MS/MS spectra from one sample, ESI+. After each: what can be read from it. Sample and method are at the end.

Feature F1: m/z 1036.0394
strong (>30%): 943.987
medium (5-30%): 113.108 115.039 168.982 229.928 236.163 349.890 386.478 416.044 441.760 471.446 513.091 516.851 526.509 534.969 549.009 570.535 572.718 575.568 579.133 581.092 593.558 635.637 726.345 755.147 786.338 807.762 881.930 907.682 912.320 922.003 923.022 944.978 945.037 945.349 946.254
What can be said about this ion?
Neutral losses: C3H9NO2 to 944.978. Observed at 52 s.

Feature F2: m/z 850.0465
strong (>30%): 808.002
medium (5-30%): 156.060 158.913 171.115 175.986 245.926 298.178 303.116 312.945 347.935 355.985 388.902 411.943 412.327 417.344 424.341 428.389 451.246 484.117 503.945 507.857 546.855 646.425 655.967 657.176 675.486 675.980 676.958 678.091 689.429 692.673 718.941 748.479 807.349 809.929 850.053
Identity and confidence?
Neutral losses: C3H6 to 808.002. Observed at 263 s.

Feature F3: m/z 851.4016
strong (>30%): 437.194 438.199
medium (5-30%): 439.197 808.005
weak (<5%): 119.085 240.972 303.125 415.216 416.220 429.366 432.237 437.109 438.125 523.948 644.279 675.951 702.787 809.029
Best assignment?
Tentative composition C48H60NaO12+. Confidence 0.79. Observed at 366 s.

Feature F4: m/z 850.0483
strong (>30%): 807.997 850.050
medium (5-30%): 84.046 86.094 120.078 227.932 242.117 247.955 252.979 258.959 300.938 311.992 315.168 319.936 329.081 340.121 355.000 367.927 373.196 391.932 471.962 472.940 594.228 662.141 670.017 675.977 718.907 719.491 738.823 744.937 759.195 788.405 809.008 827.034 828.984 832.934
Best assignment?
Neutral losses: C3H6 to 807.997. Observed at 404 s.

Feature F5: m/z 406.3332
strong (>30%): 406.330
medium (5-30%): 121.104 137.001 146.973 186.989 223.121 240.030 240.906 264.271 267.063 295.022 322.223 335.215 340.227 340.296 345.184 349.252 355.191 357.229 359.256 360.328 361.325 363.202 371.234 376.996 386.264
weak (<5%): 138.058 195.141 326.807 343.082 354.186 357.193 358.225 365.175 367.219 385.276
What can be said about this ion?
Tentative composition C25H44NO3+. Observed at 612 s.

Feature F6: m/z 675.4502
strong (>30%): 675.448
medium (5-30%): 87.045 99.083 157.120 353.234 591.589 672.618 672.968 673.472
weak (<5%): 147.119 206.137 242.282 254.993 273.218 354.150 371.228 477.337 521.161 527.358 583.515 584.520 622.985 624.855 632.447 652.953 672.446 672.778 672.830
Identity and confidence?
Neutral losses: HNCO to 632.447. Observed at 727 s.

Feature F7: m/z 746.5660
strong (>30%): 87.044 [C4H7O2+] 184.075 605.551 [C39H73O4+] 606.556 744.169 744.498 744.835
medium (5-30%): 95.085 [C7H11+] 149.134 [C11H17+] 185.078 203.124 258.177 265.252 [C18H33O+] 267.269 [C18H35O+] 308.293 [C20H38NO+] 603.540 [C39H71O4+] 605.448 606.505 607.564 743.185 743.410 743.510 744.381 744.548 744.601 744.916 746.574 [C41H81NO8P+ (precursor)]
weak (<5%): 157.125 184.886 607.517 739.177 742.761 744.082 744.762
What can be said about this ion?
Tentative composition C41H81NO8P+. Likely class: Glycerophospholipids. Confidence 0.85. Observed at 768 s.

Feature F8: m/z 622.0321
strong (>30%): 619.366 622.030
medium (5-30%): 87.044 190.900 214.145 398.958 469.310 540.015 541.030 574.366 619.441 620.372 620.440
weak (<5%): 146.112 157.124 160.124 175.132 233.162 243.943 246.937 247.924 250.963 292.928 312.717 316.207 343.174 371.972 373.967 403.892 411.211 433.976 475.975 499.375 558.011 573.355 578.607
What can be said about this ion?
Unassigned. Observed at 794 s.

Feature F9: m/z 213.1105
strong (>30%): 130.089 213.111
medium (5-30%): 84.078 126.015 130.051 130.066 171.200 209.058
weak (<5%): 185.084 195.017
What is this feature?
Not annotated. Observed at 827 s.

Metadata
Organism: Mus musculus
Mass spectrometer: maXis
Preparation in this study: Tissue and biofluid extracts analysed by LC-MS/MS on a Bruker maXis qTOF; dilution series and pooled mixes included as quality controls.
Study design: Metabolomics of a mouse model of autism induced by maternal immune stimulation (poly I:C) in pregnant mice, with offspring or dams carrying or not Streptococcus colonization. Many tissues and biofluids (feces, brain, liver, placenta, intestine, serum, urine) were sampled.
Sample metadata: material: small intestine
Project: CalTech murine model autism study 2nd set
MassIVE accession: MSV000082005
